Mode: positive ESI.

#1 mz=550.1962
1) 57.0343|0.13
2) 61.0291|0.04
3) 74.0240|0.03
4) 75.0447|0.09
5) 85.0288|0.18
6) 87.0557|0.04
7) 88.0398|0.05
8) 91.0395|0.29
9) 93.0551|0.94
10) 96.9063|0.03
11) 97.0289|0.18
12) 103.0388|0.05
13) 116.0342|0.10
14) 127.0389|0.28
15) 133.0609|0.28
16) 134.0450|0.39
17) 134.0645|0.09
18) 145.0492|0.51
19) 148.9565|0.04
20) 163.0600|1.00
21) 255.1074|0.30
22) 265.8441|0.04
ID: Low-mass fragments fit 163.0600 C6H11O5+, 127.0389 C6H7O3+, 116.0342 C4H6NO3+, 97.0289 C5H5O2+, 93.0551 C3H9O3+, 91.0395 C3H7O3+, 88.0398 C3H6NO2+, 85.0288 C4H5O2+. Retention 1.8 min.

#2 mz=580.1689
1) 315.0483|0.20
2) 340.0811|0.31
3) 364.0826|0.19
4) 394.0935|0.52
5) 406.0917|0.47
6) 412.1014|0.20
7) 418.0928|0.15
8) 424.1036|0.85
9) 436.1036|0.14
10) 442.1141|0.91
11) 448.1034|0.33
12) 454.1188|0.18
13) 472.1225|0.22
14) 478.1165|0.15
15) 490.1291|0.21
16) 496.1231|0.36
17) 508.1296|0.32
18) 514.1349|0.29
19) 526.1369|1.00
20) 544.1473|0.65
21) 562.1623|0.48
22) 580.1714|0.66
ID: Ranked ion formulas (unconfirmed): C30H27N3NaO8+ 0.25. Retention 1.9 min.

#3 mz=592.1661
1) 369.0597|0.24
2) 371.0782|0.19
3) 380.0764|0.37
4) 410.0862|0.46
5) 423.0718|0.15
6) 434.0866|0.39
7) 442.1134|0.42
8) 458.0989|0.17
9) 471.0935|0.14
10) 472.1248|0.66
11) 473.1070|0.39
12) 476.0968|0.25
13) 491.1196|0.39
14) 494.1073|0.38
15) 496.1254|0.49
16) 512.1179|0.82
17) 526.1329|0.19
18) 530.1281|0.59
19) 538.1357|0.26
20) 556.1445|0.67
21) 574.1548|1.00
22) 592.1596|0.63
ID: Losses from the precursor: 3 H2O to 538.1357. Retention 1.9 min.

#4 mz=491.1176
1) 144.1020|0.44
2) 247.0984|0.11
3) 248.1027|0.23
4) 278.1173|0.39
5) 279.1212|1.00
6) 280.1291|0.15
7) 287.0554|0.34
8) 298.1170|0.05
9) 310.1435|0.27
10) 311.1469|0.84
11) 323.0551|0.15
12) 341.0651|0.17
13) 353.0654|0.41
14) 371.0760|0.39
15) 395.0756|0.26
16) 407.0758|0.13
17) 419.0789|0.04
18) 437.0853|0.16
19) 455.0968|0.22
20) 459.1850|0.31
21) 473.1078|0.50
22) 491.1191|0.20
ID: The ion is C23H23O12+. A better scan would help confirm this. Retention 2.0 min.

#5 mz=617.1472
1) 73.9425|0.04
2) 75.9922|0.05
3) 82.9686|0.05
4) 259.0498|0.06
5) 284.3523|0.05
6) 297.1553|0.05
7) 327.8362|0.05
8) 327.8806|0.05
9) 336.8355|0.09
10) 336.8705|0.10
11) 479.0963|0.09
12) 491.0927|0.10
13) 497.1050|0.22 C23H22NaO11+
14) 509.1032|0.33
15) 521.1078|0.07 C27H21O11+ loss of H9NaO4
16) 527.1177|0.23
17) 550.0410|0.05
18) 563.1198|0.06
19) 581.1281|0.19
20) 599.1365|1.00 C27H28NaO14+ loss of H2O
21) 617.1472|1.00 C27H30NaO15+ precursor
ID: [M+Na]+ of C27H30O15, probably Vicenin 2, O=c1cc(-c2ccc(O)cc2)oc2c(C3OC(CO)C(O)C(O)C3O)c(O)c(C3OC(CO)C(O)C(O)C3O)c(O)c12. Class: Flavonoids. Confidence 0.80. Retention 2.5 min.
Candidates for C27H30O15 [M+Na]+, with the chance of each: 80% Vicenin 2, O=c1cc(-c2ccc(O)cc2)oc2c(C3OC(CO)C(O)C(O)C3O)c(O)c(C3OC(CO)C(O)C(O)C3O)c(O)c12; 4% O=c1c(-c2ccc(O)cc2)coc2c(C3OC(CO)C(O)C(O)C3O)c(O)c(C3OC(CO)C(O)C(O)C3O)c(O)c12; 16% other

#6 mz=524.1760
1) 85.0291|0.03
2) 228.0657|0.02
3) 255.0520|0.03
4) 256.0605|0.25 C14H10NO4+
5) 266.0813|0.02
6) 268.0602|0.61 C15H10NO4+
7) 284.0921|0.02
8) 294.0750|0.03
9) 308.0919|0.05
10) 312.0871|0.04
11) 316.1188|0.03
12) 326.1024|0.12 C18H16NO5+
13) 344.1129|1.00 C18H18NO6+
14) 362.1232|0.47 C18H20NO7+
ID: C24H30NO12+; most likely C24H29NO12 as [M+H]+. No structure assigned. Confidence 0.86. Retention 3.7 min.

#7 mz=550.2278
1) 100.0397|0.09 C4H6NO2+
2) 239.1066|0.08 C16H15O2+
3) 251.1064|0.03
4) 275.1065|0.08 C19H15O2+
5) 277.1223|0.02
6) 278.1176|0.17 C18H16NO2+
7) 279.1260|0.06
8) 294.1484|0.04
9) 320.1280|0.18
10) 321.1122|0.05
11) 338.1384|1.00 C20H20NO4+
12) 356.1490|0.03
13) 370.1649|0.03
14) 490.2065|0.02
15) 518.2021|0.25 C26H32NO10+ loss of CH4O
16) 550.2286|0.47 C27H36NO11+ precursor
ID: C27H36NO11+; most likely C27H35NO11 as [M+H]+. No structure assigned. Confidence 0.71. Retention 3.9 min.

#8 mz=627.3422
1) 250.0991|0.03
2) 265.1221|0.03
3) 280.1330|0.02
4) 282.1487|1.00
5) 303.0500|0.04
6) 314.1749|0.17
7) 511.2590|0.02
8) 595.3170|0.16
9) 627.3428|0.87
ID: Losses from the precursor: CH4O to 595.3170. Ranked ion formulas (unconfirmed): C38H47N2O6+ 0.41. Retention 4.1 min.

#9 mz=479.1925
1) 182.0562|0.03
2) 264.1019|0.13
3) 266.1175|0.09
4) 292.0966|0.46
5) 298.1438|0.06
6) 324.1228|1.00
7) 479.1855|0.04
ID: Ranked ion formulas (unconfirmed): C25H27N4O6+ 0.13. Retention 4.1 min.

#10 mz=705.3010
1) 232.0880|0.02
2) 239.1065|0.02
3) 248.1074|0.03
4) 249.1148|0.07
5) 253.1220|0.04 C17H17O2+
6) 263.1064|0.05 C18H15O2+
7) 280.1332|0.22 C18H18NO2+
8) 298.1437|0.72 C18H20NO3+
9) 330.1698|1.00 C19H24NO4+
ID: Best ion formula, uncertain: C38H45N2O11+. This ion alone may not settle the call. Confidence 0.80. Retention 4.1 min.

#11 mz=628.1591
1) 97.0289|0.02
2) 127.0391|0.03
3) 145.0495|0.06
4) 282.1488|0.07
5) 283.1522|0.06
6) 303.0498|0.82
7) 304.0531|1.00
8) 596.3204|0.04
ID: C27H31O17+; most likely C27H30O17 as [M+H]+. No structure assigned. The selected precursor is its M+1 isotope peak. Confidence 0.80. Retention 4.1 min.

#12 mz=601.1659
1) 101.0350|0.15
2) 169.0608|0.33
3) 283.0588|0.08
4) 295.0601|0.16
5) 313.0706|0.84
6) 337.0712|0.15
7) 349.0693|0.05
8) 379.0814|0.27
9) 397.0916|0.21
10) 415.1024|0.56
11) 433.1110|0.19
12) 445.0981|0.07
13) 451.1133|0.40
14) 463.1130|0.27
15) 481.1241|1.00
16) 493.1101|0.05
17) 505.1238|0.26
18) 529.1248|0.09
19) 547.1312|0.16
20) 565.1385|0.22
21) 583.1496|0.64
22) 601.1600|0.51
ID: Low-mass fragments fit 169.0608 C7H9N2O3+, 101.0350 C3H5N2O2+. Retention 4.3 min.

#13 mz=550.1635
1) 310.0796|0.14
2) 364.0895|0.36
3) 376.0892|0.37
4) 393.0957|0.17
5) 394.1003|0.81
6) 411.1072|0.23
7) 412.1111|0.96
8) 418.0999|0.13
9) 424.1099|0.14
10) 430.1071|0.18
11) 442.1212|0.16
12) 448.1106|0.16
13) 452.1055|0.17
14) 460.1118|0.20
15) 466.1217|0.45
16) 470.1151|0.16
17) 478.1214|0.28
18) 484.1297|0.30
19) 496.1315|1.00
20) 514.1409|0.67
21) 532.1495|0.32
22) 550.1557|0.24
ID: The ion is C26H29O13+. The selected precursor is its M+1 isotope peak. Retention 4.4 min.

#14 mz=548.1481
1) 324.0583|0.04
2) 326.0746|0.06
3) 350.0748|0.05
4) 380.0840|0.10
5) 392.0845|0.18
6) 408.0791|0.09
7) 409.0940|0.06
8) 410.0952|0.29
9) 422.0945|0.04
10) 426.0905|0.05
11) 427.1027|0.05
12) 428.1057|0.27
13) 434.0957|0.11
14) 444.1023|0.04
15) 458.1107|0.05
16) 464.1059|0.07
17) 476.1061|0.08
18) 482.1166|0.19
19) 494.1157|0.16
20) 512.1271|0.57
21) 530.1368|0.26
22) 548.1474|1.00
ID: The ion is C26H27O13+. The selected precursor is its M+1 isotope peak. Retention 4.6 min.

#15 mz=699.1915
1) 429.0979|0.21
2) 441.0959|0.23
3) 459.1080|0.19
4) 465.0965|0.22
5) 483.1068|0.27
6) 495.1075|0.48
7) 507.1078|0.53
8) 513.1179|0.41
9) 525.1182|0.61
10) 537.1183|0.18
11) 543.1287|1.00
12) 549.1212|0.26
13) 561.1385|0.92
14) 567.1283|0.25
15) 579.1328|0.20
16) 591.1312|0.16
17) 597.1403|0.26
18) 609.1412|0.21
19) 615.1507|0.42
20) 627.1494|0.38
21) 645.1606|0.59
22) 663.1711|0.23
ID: The ion is C34H35O16+. A better scan would help confirm this. Retention 4.6 min.

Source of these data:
Organism or sample type: Erythrina herbacea
Instrument: Orbitrap Fusion
Setting: botanical garden, adult live plants
Title: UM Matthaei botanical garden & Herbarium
